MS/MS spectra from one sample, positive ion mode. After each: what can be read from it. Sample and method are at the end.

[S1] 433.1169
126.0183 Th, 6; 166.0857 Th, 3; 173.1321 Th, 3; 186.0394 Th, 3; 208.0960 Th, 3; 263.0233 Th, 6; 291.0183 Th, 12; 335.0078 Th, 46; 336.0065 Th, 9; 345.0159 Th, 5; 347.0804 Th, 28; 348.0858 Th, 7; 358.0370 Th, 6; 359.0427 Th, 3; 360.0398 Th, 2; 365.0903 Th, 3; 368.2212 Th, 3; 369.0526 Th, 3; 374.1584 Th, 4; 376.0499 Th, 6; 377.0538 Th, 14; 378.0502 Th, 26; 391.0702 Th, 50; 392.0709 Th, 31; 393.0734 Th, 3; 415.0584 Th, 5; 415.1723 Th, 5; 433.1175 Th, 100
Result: Losses from the precursor: C3H6 to 391.0702, C4H8 to 377.0538. Small ions: 173.1321 C13H17+, 126.0183 C5H4NO3+. No confident formula. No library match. Elutes at 4.7 min.

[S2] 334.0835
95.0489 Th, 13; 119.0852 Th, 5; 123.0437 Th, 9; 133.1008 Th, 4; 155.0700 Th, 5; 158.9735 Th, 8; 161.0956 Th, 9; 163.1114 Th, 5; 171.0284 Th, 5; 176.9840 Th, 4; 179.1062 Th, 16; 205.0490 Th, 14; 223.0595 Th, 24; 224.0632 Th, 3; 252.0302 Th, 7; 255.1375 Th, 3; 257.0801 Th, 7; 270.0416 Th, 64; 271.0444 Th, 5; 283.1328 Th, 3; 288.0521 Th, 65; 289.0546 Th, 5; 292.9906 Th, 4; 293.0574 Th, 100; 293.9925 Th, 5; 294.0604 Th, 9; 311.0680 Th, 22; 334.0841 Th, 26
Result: Small ions: 155.0700 C8H11O3+, 123.0437 C7H7O2+, 95.0489 C6H7O+. No confident formula. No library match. Elutes at 4.9 min.

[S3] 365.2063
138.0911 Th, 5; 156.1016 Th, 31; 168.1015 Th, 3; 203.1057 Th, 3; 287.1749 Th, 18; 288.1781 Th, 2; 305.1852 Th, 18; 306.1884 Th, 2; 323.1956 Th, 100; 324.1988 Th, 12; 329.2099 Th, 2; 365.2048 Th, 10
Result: Ion formula probably C19H29N2O5+. (p = 0.53). Elutes at 4.8 min.
Peaks: 138.0911 C8H12NO+; 156.1016 C8H14NO2+; 287.1749 C17H23N2O2+ loss of C2H6O3; 305.1852 C17H25N2O3+ loss of C2H4O2; 323.1956 C17H27N2O4+ loss of C2H2O; 365.2048 C19H29N2O5+ precursor

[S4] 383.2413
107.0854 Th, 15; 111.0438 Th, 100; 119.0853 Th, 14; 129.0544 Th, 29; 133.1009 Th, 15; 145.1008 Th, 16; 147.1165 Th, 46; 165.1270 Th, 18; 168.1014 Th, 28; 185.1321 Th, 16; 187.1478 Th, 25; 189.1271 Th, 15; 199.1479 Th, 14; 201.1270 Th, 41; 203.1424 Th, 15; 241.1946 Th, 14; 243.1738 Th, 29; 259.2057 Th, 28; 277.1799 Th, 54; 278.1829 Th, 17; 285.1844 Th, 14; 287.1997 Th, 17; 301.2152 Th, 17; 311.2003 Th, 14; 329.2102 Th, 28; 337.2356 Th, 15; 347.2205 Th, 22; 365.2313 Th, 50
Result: Ion formula C21H35O6+; adduct and structure open. A better scan would help confirm this. (p = 0.91). Elutes at 4.8 min.
Peaks: 107.0854 C8H11+; 111.0438 C6H7O2+; 119.0853 C9H11+; 129.0544 C6H9O3+; 133.1009 C10H13+; 145.1008 C11H13+; 147.1165 C11H15+; 165.1270 C11H17O+; 185.1321 C14H17+; 187.1478 C14H19+; 189.1271 C13H17O+; 199.1479 C15H19+; 201.1270 C14H17O+; 203.1424 C14H19O+; 241.1946 C18H25+; 259.2057 C18H27O+; 277.1799 C17H25O3+; 285.1844 C19H25O2+ loss of C2H10O4; 287.1997 C19H27O2+ loss of C2H8O4; 301.2152 C20H29O2+ loss of CH6O4; 311.2003 C21H27O2+ loss of H8O4; 329.2102 C21H29O3+ loss of 3 H2O; 337.2356 C20H33O4+ loss of CH2O2; 347.2205 C21H31O4+ loss of 2 H2O; 365.2313 C21H33O5+ loss of H2O

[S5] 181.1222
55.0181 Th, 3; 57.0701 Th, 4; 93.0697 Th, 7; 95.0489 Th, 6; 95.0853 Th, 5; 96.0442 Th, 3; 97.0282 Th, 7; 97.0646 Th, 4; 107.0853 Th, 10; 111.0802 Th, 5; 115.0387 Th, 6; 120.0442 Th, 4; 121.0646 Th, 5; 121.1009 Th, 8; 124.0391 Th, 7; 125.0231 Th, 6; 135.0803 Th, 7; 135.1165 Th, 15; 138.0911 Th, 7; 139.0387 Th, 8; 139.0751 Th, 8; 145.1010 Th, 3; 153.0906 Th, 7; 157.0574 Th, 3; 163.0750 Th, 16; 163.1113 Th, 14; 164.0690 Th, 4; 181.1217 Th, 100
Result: Ion formula C11H17O2+; adduct and structure open. (p = 1.00). Elutes at 4.6 min.
Peaks: 55.0181 C3H3O+; 57.0701 C4H9+; 93.0697 C7H9+ loss of C4H8O2; 95.0489 C6H7O+ loss of C5H10O; 95.0853 C7H11+ loss of C4H6O2; 97.0282 C5H5O2+ loss of C6H12; 97.0646 C6H9O+ loss of C5H8O; 107.0853 C8H11+ loss of C3H6O2; 111.0802 C7H11O+ loss of C4H6O; 121.0646 C8H9O+ loss of C3H8O; 121.1009 C9H13+ loss of C2H4O2; 135.0803 C9H11O+ loss of C2H6O; 135.1165 C10H15+ loss of CH2O2; 139.0751 C8H11O2+ loss of C3H6; 145.1010 C11H13+ loss of 2 H2O; 153.0906 C9H13O2+ loss of C2H4; 163.1113 C11H15O+ loss of H2O; 181.1217 C11H17O2+ precursor
Structure candidates, most likely first: Dihydroactinidiolide, CC1(C)CCCC2(C)OC(=O)C=C12 as [M+H]+ (0.17); 5-(but-3-en-1-yl)-3-propylfuran-2(5H)-one, C=CCCC1C=C(CCC)C(=O)O1 as [M+H]+ (0.07); 2-(4-hydroxy-4-methylhexyl)-2H-furan-5-one, CCC(C)(O)CCCC1C=CC(=O)O1 as [M+H-H2O]+ (in silico) (0.05); 4-[(Z)-hex-1-enyl]-2-methyl-2H-furan-5-one, CCCCC=CC1=CC(C)OC1=O as [M+H]+ (0.04); other (0.67)

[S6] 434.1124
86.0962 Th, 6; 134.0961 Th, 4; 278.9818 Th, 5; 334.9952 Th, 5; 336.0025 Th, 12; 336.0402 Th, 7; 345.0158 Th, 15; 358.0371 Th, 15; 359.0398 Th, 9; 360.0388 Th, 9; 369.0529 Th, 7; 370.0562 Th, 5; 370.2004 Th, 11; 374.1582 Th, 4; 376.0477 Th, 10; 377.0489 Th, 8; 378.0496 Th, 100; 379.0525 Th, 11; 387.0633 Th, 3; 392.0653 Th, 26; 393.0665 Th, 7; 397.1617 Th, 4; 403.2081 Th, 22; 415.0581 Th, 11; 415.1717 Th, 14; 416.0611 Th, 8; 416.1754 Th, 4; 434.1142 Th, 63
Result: Losses from the precursor: C3H6 to 392.0653, C4H8 to 378.0496. Small ions: 86.0962 C5H12N+. Tentative formulas, best first: C17H26NO8P2+ 0.17. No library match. Elutes at 4.6 min.

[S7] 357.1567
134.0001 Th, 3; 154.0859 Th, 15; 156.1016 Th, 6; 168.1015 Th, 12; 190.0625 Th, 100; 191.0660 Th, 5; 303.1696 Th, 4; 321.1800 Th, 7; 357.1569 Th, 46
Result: Small ions: 156.1016 C8H14NO2+, 154.0859 C8H12NO2+. Tentative formulas, best first: C16H26N2O5P+ 0.34; C17H26ClN2O4+ 0.10. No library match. Elutes at 4.7 min.

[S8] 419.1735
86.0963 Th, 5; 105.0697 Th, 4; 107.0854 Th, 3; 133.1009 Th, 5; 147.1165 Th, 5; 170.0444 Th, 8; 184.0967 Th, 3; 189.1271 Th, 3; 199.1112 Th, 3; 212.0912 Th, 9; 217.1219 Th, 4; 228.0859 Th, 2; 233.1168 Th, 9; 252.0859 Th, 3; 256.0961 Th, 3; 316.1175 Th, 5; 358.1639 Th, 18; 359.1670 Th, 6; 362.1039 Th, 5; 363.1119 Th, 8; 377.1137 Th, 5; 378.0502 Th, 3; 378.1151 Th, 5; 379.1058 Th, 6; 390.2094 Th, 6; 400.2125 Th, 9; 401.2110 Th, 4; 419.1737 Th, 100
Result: Losses from the precursor: C4H8 to 363.1119. Small ions: 170.0444 C7H8NO4+, 147.1165 C11H15+, 133.1009 C10H13+, 107.0854 C8H11+, 105.0697 C8H9+, 86.0963 C5H12N+. Commonly read as 86.0963 (leucine or isoleucine immonium), though other structures fit. No confident formula. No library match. Elutes at 4.8 min.

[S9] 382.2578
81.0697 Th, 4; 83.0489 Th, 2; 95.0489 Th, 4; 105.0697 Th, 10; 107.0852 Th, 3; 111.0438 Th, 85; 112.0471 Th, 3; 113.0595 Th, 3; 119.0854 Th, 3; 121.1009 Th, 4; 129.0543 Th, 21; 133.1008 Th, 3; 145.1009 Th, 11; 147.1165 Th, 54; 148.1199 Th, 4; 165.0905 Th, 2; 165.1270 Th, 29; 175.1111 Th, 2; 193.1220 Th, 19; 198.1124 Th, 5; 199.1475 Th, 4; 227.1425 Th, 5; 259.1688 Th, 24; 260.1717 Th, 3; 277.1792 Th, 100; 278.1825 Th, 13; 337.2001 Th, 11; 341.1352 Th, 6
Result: C21H36NO5+; most likely C21H32O5 as [M+NH4]+. No structure assigned. (p = 0.82). Elutes at 4.8 min.
Peaks: 81.0697 C6H9+; 95.0489 C6H7O+; 105.0697 C8H9+; 111.0438 C6H7O2+; 129.0543 C6H9O3+; 145.1009 C11H13+; 147.1165 C11H15+; 165.1270 C11H17O+; 193.1220 C12H17O2+; 198.1124 C10H16NO3+; 277.1792 C17H25O3+; 337.2001 C19H29O5+ loss of C2H7N

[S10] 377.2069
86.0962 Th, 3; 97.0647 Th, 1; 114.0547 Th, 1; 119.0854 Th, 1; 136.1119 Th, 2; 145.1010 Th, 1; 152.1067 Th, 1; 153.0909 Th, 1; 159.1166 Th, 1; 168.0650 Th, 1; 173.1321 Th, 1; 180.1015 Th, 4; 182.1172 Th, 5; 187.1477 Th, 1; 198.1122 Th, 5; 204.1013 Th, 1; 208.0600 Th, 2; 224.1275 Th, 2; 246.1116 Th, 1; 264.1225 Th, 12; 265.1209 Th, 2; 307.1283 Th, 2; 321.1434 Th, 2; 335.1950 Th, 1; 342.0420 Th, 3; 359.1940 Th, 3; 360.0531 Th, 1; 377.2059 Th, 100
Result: Tentative formulas, best first: C20H29N2O5+ 0.80. If right, neutral C20H28N2O5, [M+H]+. Assuming C20H29N2O5+: fragment formulas: 335.1950 C18H27N2O4+, 321.1434 C16H21N2O5+, 307.1283 C15H19N2O5+, 265.1209 C18H17O2+, 264.1225 C14H18NO4+, 246.1116 C14H16NO3+, 224.1275 C12H18NO3+, 208.0600 C10H10NO4+, 204.1013 C12H14NO2+, 198.1122 C10H16NO3+, 187.1477 C14H19+, 182.1172 C10H16NO2+, 180.1015 C10H14NO2+, 173.1321 C13H17+, 168.0650 C8H10NO3+, 159.1166 C12H15+, 153.0909 C9H13O2+, 152.1067 C9H14NO+, 145.1010 C11H13+, 136.1119 C9H14N+, 119.0854 C9H11+, 114.0547 C5H8NO2+, 97.0647 C6H9O+, 86.0962 C5H12N+. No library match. Elutes at 4.7 min.

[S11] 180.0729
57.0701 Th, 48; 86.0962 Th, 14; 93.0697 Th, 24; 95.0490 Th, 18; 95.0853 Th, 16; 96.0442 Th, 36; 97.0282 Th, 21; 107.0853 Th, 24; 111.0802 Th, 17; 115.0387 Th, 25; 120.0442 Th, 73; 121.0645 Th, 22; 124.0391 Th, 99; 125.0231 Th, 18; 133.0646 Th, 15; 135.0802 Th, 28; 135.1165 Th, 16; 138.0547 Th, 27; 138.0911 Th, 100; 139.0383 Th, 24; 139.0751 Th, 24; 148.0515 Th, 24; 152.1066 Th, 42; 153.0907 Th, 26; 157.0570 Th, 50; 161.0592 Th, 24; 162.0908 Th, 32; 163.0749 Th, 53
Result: Small ions: 107.0853 C8H11+, 97.0282 C5H5O2+, 96.0442 C5H6NO+, 57.0701 C4H9+. No confident formula. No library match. Elutes at 4.7 min.

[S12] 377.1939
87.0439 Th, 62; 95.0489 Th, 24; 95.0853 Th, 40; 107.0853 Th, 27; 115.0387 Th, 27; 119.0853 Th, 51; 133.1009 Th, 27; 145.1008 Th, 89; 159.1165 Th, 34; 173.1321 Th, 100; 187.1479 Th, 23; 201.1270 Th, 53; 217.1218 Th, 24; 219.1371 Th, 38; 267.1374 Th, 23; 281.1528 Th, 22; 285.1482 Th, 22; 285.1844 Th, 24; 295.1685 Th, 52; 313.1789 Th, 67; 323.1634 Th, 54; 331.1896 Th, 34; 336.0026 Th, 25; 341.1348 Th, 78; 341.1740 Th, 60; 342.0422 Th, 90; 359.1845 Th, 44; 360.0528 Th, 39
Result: Ion formula C21H29O6+; adduct and structure open. A better scan would help confirm this. (p = 0.96). Elutes at 4.8 min.
Peaks: 87.0439 C4H7O2+; 95.0489 C6H7O+; 95.0853 C7H11+; 107.0853 C8H11+; 115.0387 C5H7O3+; 119.0853 C9H11+; 133.1009 C10H13+; 145.1008 C11H13+; 159.1165 C12H15+; 173.1321 C13H17+; 187.1479 C14H19+; 201.1270 C14H17O+; 217.1218 C14H17O2+; 219.1371 C14H19O2+; 267.1374 C18H19O2+; 281.1528 C19H21O2+ loss of C2H8O4; 285.1482 C18H21O3+ loss of C3H8O3; 285.1844 C19H25O2+ loss of C2H4O4; 295.1685 C20H23O2+ loss of CH6O4; 313.1789 C20H25O3+ loss of CH2O2 + H2O; 323.1634 C21H23O3+ loss of 3 H2O; 331.1896 C20H27O4+ loss of CH2O2; 341.1740 C21H25O4+ loss of 2 H2O; 359.1845 C21H27O5+ loss of H2O

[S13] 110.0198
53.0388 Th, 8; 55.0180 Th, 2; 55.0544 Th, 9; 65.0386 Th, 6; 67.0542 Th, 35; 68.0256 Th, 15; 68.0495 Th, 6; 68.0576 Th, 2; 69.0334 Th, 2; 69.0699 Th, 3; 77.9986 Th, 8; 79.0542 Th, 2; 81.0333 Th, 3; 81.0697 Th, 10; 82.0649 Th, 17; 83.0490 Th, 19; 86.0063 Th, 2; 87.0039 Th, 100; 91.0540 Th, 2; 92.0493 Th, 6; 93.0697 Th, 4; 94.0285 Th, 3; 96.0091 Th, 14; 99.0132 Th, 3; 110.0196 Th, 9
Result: Small ions: 65.0386 C5H5+. No confident formula. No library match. Elutes at 4.8 min.

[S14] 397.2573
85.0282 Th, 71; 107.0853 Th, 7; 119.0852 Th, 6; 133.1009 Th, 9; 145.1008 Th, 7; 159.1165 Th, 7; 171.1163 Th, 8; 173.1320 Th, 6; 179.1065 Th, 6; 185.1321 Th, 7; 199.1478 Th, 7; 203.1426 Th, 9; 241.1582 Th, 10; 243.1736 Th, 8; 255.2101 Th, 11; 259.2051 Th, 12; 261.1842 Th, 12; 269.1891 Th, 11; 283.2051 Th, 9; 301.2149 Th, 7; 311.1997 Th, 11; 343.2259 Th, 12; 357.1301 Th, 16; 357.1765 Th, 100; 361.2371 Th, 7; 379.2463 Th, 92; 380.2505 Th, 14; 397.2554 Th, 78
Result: C22H37O6+; most likely C22H36O6 as [M+H]+. No structure assigned. (p = 0.89). Elutes at 4.6 min.
Peaks: 85.0282 C4H5O2+; 107.0853 C8H11+; 119.0852 C9H11+; 133.1009 C10H13+; 145.1008 C11H13+; 159.1165 C12H15+; 171.1163 C13H15+; 173.1320 C13H17+; 179.1065 C11H15O2+; 185.1321 C14H17+; 199.1478 C15H19+; 203.1426 C14H19O+; 255.2101 C19H27+; 259.2051 C18H27O+; 261.1842 C17H25O2+; 269.1891 C19H25O+; 283.2051 C20H27O+; 301.2149 C20H29O2+ loss of C2H8O4; 311.1997 C21H27O2+ loss of CH10O4; 343.2259 C22H31O3+ loss of 3 H2O; 361.2371 C22H33O4+ loss of 2 H2O; 379.2463 C22H35O5+ loss of H2O; 397.2554 C22H37O6+ precursor

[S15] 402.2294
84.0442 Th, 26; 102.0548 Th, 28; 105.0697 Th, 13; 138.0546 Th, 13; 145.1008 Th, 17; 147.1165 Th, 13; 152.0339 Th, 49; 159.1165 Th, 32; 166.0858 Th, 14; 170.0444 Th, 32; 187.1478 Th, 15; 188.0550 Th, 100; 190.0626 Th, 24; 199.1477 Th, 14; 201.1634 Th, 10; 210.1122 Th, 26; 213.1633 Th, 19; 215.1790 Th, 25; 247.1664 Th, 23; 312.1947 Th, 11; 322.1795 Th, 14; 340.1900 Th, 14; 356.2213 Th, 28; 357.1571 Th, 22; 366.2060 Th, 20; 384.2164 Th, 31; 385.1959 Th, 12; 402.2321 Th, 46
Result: Small ions: 170.0444 C7H8NO4+, 159.1165 C12H15+, 147.1165 C11H15+, 145.1008 C11H13+, 138.0546 C7H8NO2+, 105.0697 C8H9+, 102.0548 C4H8NO2+, 84.0442 C4H6NO+. Commonly read as 84.0442 (glutamate or glutamine fragment), though other structures fit. Tentative formulas, best first: C20H36NO5S+ 0.40. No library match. Elutes at 4.7 min.

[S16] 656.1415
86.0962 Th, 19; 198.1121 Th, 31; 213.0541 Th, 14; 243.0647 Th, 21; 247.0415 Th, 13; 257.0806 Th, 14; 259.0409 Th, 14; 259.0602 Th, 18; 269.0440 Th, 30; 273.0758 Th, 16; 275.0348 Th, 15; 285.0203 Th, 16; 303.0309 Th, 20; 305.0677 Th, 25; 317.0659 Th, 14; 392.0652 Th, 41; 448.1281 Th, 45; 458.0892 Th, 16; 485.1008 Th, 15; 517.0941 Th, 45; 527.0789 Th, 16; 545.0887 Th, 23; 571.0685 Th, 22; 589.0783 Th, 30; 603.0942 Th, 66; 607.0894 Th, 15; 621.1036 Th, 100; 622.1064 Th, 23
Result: Ion formula probably C31H30NO13S+. (p = 0.80). Elutes at 4.8 min.
Peaks: 198.1121 C10H16NO3+; 213.0541 C13H9O3+; 243.0647 C14H11O4+; 247.0415 C13H11O3S+; 257.0806 C15H13O4+; 259.0602 C14H11O5+; 269.0440 C15H9O5+; 273.0758 C15H13O5+; 285.0203 C15H9O4S+; 305.0677 C12H17O7S+; 317.0659 C16H13O7+; 392.0652 C14H18NO10S+; 448.1281 C29H20O5+•; 458.0892 C22H20NO8S+; 517.0941 C28H21O8S+; 527.0789 C29H19O8S+; 545.0887 C29H21O9S+; 571.0685 C30H19O10S+ loss of CH11NO3; 589.0783 C30H21O11S+ loss of CH9NO2; 603.0942 C31H23O11S+ loss of 2 H2O + NH3; 607.0894 C30H23O12S+ loss of CH7NO; 621.1036 C31H25O12S+ loss of H2O + NH3

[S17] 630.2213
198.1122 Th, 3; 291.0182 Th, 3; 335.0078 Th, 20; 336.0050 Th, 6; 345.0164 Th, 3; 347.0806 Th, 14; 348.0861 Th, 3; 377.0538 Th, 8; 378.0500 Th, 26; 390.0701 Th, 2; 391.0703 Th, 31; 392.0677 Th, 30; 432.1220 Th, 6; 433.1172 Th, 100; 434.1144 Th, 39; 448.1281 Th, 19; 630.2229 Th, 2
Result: Tentative formulas, best first: C37H32N3O7+ 0.13. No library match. Elutes at 4.7 min.

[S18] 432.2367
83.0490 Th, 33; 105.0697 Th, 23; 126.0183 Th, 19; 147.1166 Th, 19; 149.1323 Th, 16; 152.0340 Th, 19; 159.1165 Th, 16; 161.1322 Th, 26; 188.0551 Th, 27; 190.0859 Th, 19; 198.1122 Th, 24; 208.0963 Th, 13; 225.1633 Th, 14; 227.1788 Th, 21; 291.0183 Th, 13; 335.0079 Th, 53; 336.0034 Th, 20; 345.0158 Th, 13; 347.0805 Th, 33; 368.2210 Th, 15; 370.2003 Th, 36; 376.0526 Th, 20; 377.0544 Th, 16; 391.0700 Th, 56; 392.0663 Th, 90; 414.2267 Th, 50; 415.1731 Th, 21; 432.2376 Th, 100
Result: Ion formula probably C24H34NO6+. A better scan would help confirm this. (p = 0.71). Elutes at 4.8 min.
Peaks: 83.0490 C5H7O+; 105.0697 C8H9+; 126.0183 C5H4NO3+; 147.1166 C11H15+; 149.1323 C11H17+; 152.0340 C7H6NO3+; 159.1165 C12H15+; 161.1322 C12H17+; 188.0551 C7H10NO5+; 190.0859 C11H12NO2+; 198.1122 C10H16NO3+; 208.0963 C11H14NO3+; 225.1633 C17H21+; 227.1788 C17H23+; 368.2210 C23H30NO3+ loss of CH2O2 + H2O; 370.2003 C22H28NO4+ loss of C2H6O2; 414.2267 C24H32NO5+ loss of H2O; 432.2376 C24H34NO6+ precursor

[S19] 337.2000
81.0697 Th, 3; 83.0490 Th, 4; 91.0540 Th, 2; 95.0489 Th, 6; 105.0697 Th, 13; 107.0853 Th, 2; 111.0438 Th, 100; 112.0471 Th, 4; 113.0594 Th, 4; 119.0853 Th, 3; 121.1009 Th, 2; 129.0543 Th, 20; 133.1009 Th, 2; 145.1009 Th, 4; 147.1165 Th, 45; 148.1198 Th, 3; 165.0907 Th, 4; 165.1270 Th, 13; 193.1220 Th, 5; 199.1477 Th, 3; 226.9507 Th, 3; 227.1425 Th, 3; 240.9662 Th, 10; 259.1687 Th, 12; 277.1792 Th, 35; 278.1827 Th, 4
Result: C19H29O5+; most likely C19H28O5 as [M+H]+. No structure assigned. (p = 0.85). Elutes at 4.7 min.
Peaks: 95.0489 C6H7O+; 105.0697 C8H9+; 111.0438 C6H7O2+; 129.0543 C6H9O3+; 145.1009 C11H13+; 147.1165 C11H15+; 165.0907 C10H13O2+; 165.1270 C11H17O+; 193.1220 C12H17O2+; 259.1687 C17H23O2+ loss of C2H6O3; 277.1792 C17H25O3+ loss of C2H4O2

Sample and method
Species: Alternaria
Instrument: Q Exactive
Preparation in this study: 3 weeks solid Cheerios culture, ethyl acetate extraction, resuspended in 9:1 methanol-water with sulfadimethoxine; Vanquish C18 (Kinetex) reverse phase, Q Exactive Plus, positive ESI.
Sample: material: fungal culture extract; extract: ethyl acetate; time: 3 weeks; method: C18 reverse phase, positive ESI, Q Exactive
Title: Chemical and Genetic Fungal Diversity
Tags: LCMS, ALTERNARIA
MassIVE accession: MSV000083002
